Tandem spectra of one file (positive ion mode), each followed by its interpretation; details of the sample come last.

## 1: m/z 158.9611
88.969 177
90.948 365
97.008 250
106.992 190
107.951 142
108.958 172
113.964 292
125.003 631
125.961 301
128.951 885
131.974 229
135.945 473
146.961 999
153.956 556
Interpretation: Reads as inorganic or metal-containing ion. Estimated probability 0.80. Elutes at 115 s.

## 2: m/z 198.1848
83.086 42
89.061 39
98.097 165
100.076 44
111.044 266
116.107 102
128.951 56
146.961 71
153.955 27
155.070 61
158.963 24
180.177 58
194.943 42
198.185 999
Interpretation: Likely formula C12H23NO ([M+H]+, ion C12H24NO+). Elutes at 116 s.

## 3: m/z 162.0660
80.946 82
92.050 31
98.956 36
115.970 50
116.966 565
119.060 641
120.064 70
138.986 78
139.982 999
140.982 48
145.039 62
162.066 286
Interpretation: Likely formula C8H7N3O ([M+H]+, ion C8H8N3O+). Much of the strong signal is not assigned to this ion. Elutes at 117 s.

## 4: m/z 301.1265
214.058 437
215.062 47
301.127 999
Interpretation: Likely formula C13H18N4O3 ([M+Na]+, ion C13H18N4NaO3+). This ion alone may not settle the call. Estimated probability 0.77. Elutes at 117 s.
Assigned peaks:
- 301.127: C13H18N4NaO3+ (precursor)
- 214.058: C9H9N3NaO2+ (loss of C4H9NO)

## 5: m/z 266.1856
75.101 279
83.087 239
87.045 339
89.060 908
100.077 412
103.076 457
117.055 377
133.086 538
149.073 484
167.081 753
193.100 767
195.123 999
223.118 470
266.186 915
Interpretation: Ion formula C14H24N3O2+; adduct and structure open. This scan alone may not settle the call. Estimated probability 0.95. Elutes at 118 s.
Assigned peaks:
- 266.186: C14H24N3O2+ (precursor)
- 167.081: C8H11N2O2+ (loss of C6H13N)
- 149.073: C8H9N2O+
- 103.076: C5H11O2+
- 100.077: C5H10NO+
- 87.045: C4H7O2+
- 83.087: C6H11+

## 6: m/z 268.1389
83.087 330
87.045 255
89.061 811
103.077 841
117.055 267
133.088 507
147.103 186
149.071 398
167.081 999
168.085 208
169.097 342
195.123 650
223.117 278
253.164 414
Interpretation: Likely formula C10H18O7 ([M+NH4]+, ion C10H22NO7+). Estimated probability 0.98. Elutes at 119 s.
Assigned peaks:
- 223.117: C9H19O6+ (loss of CH3NO)
- 195.123: C8H19O5+ (loss of C2H3NO2)
- 147.103: C7H15O3+
- 117.055: C5H9O3+
- 103.077: C5H11O2+
- 89.061: C4H9O2+
- 87.045: C4H7O2+
- 83.087: C6H11+

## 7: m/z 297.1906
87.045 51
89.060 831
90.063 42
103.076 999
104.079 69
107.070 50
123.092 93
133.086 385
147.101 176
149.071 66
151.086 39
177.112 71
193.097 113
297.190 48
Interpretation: [M+H]+ of C13H28O7; a weak lead is hexaethylene glycol monomethyl ether, COCCOCCOCCOCCOCCOCCO or something close to it. Estimated probability 0.52. Elutes at 120 s.
Candidates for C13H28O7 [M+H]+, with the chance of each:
- hexaethylene glycol monomethyl ether, COCCOCCOCCOCCOCCOCCO (0.45)
- not listed (0.55)
Assigned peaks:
- 297.190: C13H29O7+ (precursor)
- 177.112: C8H17O4+
- 147.101: C7H15O3+
- 107.070: C4H11O3+
- 103.076: C5H11O2+
- 89.060: C4H9O2+
- 87.045: C4H7O2+

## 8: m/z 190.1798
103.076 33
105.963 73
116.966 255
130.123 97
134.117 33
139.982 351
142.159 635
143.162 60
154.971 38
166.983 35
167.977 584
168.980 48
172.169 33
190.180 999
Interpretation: Likely formula C10H23NO2 ([M+H]+, ion C10H24NO2+). Elutes at 122 s.

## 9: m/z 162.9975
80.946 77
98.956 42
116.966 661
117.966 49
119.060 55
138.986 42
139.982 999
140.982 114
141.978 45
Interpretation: Reads as inorganic or metal-containing ion. Estimated probability 0.80. Elutes at 123 s.

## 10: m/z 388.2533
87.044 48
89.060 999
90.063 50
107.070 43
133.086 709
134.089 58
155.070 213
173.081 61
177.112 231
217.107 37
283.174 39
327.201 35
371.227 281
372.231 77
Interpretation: Likely Octaethylene glycol, OCCOCCOCCOCCOCCOCCOCCOCCO (C16H34O9, [M+NH4]+). Class: Organooxygen compounds. Estimated probability 0.88. Elutes at 123 s.
Candidates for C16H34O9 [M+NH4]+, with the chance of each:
- Octaethylene glycol, OCCOCCOCCOCCOCCOCCOCCOCCO (0.88)
- not listed (0.12)
Assigned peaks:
- 371.227: C16H35O9+ (loss of NH3)
- 177.112: C8H17O4+ from *CCOCCOCCOCCO
- 173.081: C8H13O4+
- 107.070: C4H11O3+ from *OCCOCCO
- 89.060: C4H9O2+ from *CCOCCO
- 87.044: C4H7O2+

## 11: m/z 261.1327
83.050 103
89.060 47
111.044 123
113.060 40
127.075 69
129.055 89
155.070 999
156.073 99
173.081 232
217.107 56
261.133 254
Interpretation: Likely magnesium adduct ion: MgC12H19N3O2+. Estimated probability 0.65. Elutes at 124 s.

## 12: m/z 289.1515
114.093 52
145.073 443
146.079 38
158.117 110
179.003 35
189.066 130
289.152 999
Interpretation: Best ion formula, uncertain: C14H22N2NaO3+. Estimated probability 0.69. Elutes at 124 s.
Assigned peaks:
- 289.152: C14H22N2NaO3+ (precursor)
- 158.117: C8H16NO2+
- 145.073: C7H10N2Na+
- 114.093: C6H12NO+

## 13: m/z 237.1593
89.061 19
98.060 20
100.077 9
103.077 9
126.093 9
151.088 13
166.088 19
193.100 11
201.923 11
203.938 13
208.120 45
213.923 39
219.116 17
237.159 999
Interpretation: Best ion formula, uncertain: C13H21N2O2+. This scan alone may not settle the call. Estimated probability 0.82. Elutes at 124 s.
Assigned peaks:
- 237.159: C13H21N2O2+ (precursor)
- 193.100: C10H13N2O2+ (loss of C3H8)
- 166.088: C9H12NO2+ (loss of C4H9N)
- 151.088: C8H11N2O+ (loss of C5H10O)
- 126.093: C7H12NO+
- 103.077: C5H11O2+
- 100.077: C5H10NO+
- 98.060: C5H8NO+

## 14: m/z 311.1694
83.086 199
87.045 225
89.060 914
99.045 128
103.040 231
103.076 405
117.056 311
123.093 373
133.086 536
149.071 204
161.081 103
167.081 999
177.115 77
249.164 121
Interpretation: Best ion formula, uncertain: C13H27O8+. Estimated probability 0.69. Elutes at 124 s.
Assigned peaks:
- 177.115: C8H17O4+
- 161.081: C7H13O4+
- 117.056: C5H9O3+
- 103.076: C5H11O2+
- 103.040: C4H7O3+
- 99.045: C5H7O2+
- 89.060: C4H9O2+
- 87.045: C4H7O2+
- 83.086: C6H11+

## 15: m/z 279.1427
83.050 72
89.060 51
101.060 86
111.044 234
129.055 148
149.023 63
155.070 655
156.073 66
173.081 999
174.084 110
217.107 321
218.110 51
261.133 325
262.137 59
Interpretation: [M+H]+ of C12H22O7; a weak lead is O=C(CCCCC(=O)OCCOCCO)OCCO or something close to it. Estimated probability 0.52. Elutes at 127 s.
Candidates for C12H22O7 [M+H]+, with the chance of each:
- O=C(CCCCC(=O)OCCOCCO)OCCO (0.27)
- 6-[2-[2-(2-hydroxyethoxy)ethoxy]ethoxy]-6-oxohexanoic acid, O=C(O)CCCCC(=O)OCCOCCOCCO (0.03)
- not listed (0.70)
Assigned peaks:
- 261.133: C12H21O6+ (loss of H2O)
- 217.107: C10H17O5+ (loss of C2H6O2)
- 173.081: C8H13O4+
- 149.023: C8H5O3+
- 129.055: C6H9O3+
- 111.044: C6H7O2+
- 101.060: C5H9O2+
- 89.060: C4H9O2+
- 83.050: C5H7O+

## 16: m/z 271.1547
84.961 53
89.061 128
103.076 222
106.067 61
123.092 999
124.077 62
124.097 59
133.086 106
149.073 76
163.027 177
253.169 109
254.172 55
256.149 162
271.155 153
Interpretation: Best ion formula, uncertain: C15H19N4O+. Estimated probability 0.54. Elutes at 127 s.
Candidates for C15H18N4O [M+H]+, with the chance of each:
- 1,3-bis(5-amino-2-methylphenyl)urea, Cc1ccc(N)cc1NC(=O)Nc1cc(N)ccc1C (0.23)
- 1,3-bis(3-amino-4-methylphenyl)urea, Cc1ccc(NC(=O)Nc2ccc(C)c(N)c2)cc1N (0.07)
- not listed (0.70)
Assigned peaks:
- 271.155: C15H19N4O+ (precursor)
- 149.073: C8H9N2O+
- 124.077: C7H10NO+
- 123.092: C7H11N2+
- 106.067: C7H8N+

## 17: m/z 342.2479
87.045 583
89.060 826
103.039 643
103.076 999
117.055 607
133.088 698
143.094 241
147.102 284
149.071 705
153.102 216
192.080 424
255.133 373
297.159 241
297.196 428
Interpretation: Best ion formula, uncertain: C15H36NO7+. This scan alone may not settle the call. Estimated probability 0.76. Elutes at 128 s.
Assigned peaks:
- 147.102: C7H15O3+
- 117.055: C5H9O3+
- 103.076: C5H11O2+
- 103.039: C4H7O3+
- 89.060: C4H9O2+
- 87.045: C4H7O2+

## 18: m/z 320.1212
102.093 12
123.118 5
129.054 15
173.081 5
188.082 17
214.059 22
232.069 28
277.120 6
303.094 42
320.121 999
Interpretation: Likely formula C13H19N3O5 ([M+Na]+, ion C13H19N3NaO5+). Estimated probability 0.90. Elutes at 130 s.
Assigned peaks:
- 320.121: C13H19N3NaO5+ (precursor)
- 303.094: C13H16N2NaO5+ (loss of NH3)
- 232.069: C9H11N3NaO3+ (loss of C4H8O2)
- 173.081: C8H13O4+
- 123.118: C9H15+
- 102.093: C5H12NO+

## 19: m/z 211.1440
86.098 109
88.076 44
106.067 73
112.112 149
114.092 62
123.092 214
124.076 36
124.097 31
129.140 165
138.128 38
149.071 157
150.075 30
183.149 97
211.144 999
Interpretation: Likely formula C11H18N2O2 ([M+H]+, ion C11H19N2O2+). Estimated probability 0.74. Elutes at 130 s.
Candidates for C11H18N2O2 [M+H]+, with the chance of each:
- Cyclo(proline-leucine), CC(C)CC1NC(=O)C2CCCN2C1=O (0.15)
- not listed (0.85)
Assigned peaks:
- 211.144: C11H19N2O2+ (precursor)
- 183.149: C10H19N2O+ (loss of CO)
- 149.071: C8H9N2O+ (loss of C3H10O)
- 138.128: C9H16N+ (loss of C2H3NO2)
- 129.140: C7H17N2+ (loss of C4H2O2)
- 124.076: C7H10NO+ (loss of C4H9NO)
- 123.092: C7H11N2+ (loss of C4H8O2)
- 114.092: C6H12NO+ (loss of C5H7NO)
- 112.112: C7H14N+ (loss of C4H5NO2)
- 106.067: C7H8N+
- 88.076: C4H10NO+
- 86.098: C5H12N+

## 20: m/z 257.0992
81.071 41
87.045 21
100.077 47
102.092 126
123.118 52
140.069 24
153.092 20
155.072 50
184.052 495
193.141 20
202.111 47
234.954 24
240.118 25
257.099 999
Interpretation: Ion formula C10H18NaO6+; adduct and structure open. This ion alone may not settle the call. Elutes at 130 s.

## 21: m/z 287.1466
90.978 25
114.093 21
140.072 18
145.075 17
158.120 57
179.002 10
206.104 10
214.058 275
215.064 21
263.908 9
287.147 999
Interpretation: Best ion formula, uncertain: C13H20N4NaO2+. This ion alone may not settle the call. Estimated probability 0.63. Elutes at 131 s.
Assigned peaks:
- 287.147: C13H20N4NaO2+ (precursor)
- 214.058: C9H9N3NaO2+ (loss of C4H11N)
- 158.120: C8H16NO2+
- 140.072: C7H10NO2+
- 114.093: C6H12NO+
- 90.978: C3NaO2+

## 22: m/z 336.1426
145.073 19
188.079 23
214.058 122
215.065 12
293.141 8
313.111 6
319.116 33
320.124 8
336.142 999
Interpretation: Best ion formula, uncertain: C12H27KNO7+. This ion alone may not settle the call. Estimated probability 0.86. Elutes at 132 s.
Assigned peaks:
- 336.142: C12H27KNO7+ (precursor)
- 319.116: C12H24KO7+ (loss of NH3)

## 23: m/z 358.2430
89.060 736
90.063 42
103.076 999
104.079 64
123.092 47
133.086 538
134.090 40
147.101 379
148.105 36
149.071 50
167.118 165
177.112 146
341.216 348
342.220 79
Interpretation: Likely COCCOCCOCCOCCOCCOCCOCCO (C15H32O8, [M+NH4]+). Class: Organooxygen compounds. Estimated probability 0.76. Elutes at 132 s.
Candidates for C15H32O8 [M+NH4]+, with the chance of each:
- COCCOCCOCCOCCOCCOCCOCCO (0.76)
- not listed (0.24)
Assigned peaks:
- 341.216: C15H33O8+ (loss of NH3)
- 177.112: C8H17O4+
- 147.101: C7H15O3+ from *CCOCCOCCOC
- 103.076: C5H11O2+ from *CCOCCOC
- 89.060: C4H9O2+

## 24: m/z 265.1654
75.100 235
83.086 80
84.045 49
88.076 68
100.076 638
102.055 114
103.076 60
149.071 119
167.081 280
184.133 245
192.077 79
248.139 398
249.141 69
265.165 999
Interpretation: Likely formula C13H20N4O2 ([M+H]+, ion C13H21N4O2+). Estimated probability 0.73. Elutes at 133 s.
Assigned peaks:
- 265.165: C13H21N4O2+ (precursor)
- 248.139: C13H18N3O2+ (loss of NH3)
- 192.077: C9H10N3O2+ (loss of C4H11N)
- 184.133: C10H18NO2+ (loss of C3H3N3)
- 167.081: C8H11N2O2+ (loss of C5H10N2)
- 149.071: C8H9N2O+
- 103.076: C5H11O2+
- 102.055: C4H8NO2+
- 100.076: C5H10NO+
- 88.076: C4H10NO+
- 84.045: C4H6NO+
- 83.086: C6H11+

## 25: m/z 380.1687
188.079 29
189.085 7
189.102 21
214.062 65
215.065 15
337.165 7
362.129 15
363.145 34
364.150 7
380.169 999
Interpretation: Best ion formula, uncertain: C18H23N5NaO3+. This ion alone may not settle the call. Estimated probability 0.74. Elutes at 133 s.
Assigned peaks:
- 380.169: C18H23N5NaO3+ (precursor)
- 363.145: C18H20N4NaO3+ (loss of NH3)
- 337.165: C17H22N4NaO2+ (loss of HNCO)

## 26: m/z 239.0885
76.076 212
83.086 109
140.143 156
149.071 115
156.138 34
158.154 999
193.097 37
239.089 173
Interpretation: Ion formula C10H16NaO5+; adduct and structure open. This ion alone may not settle the call. Much of the strong signal is not assigned to this ion. Elutes at 133 s.

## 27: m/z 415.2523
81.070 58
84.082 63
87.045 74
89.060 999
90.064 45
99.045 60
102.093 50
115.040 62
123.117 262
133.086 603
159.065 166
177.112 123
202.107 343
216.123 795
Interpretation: Likely Nonaethylene glycol, OCCOCCOCCOCCOCCOCCOCCOCCOCCO (C18H38O10, [M+H]+). Estimated probability 0.86. Elutes at 134 s.
Candidates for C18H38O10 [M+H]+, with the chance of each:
- Nonaethylene glycol, OCCOCCOCCOCCOCCOCCOCCOCCOCCO (0.86)
- not listed (0.14)
Assigned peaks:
- 177.112: C8H17O4+ from *CCOCCOCCOCCO
- 159.065: C7H11O4+
- 123.117: C9H15+
- 115.040: C5H7O3+
- 99.045: C5H7O2+
- 89.060: C4H9O2+ from *CCOCCO
- 87.045: C4H7O2+
- 81.070: C6H9+

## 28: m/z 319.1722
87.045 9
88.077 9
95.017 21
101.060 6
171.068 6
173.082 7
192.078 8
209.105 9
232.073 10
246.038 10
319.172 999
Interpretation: Ion formula C13H28NaO7+; adduct and structure open. This ion alone may not settle the call. Elutes at 134 s.

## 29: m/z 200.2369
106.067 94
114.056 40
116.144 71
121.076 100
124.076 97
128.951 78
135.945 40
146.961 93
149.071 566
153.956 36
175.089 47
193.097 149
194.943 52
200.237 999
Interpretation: Best ion formula, uncertain: C13H30N+. This scan alone may not settle the call. Elutes at 134 s.

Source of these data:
Organism: Homo sapiens
Acquired on: Q Exactive
Preparation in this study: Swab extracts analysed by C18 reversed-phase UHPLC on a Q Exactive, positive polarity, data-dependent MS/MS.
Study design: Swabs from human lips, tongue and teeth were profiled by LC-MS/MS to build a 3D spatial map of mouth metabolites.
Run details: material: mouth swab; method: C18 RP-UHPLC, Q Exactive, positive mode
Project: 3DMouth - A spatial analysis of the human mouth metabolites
Tags: Human, Swab, Mouth, Teeth
Repository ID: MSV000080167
